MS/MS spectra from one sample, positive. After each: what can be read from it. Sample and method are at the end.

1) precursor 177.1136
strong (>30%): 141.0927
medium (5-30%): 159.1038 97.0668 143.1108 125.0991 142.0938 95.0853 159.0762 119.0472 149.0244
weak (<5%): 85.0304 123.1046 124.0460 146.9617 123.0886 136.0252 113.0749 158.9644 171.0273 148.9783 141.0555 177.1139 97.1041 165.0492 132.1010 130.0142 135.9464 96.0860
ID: Ion formula C8H17O4+; adduct and structure open. A better scan would help confirm this. tR 1.0 min.

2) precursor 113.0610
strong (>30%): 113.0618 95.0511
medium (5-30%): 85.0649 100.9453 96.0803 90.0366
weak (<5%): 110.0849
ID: Mass differences fit H2O to 95.0511, CO to 85.0649. Small ions: 85.0649 C5H9O+. tR 0.9 min.

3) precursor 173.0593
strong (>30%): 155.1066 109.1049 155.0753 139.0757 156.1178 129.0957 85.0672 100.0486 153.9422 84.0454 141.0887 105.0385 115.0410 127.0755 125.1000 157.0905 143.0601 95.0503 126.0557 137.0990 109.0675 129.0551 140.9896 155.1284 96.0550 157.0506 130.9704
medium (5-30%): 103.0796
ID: Small ions: 143.0601 C9H7N2+, 96.0550 C4H6N3+. tR 0.8 min.

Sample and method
Organism or sample type: Homo sapiens
MS platform: maXis
Preparation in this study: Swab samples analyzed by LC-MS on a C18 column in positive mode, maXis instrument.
Study design: Surface skin metabolomics of surfers sampled at different body sites, plus a surfboard sample. Volunteers were each swabbed at nine body sites. The design allows comparison of body sites.
Sample metadata: method: C18 column, positive mode, maXis; material: skin swab, nose
Study: Surferbiome London
Repository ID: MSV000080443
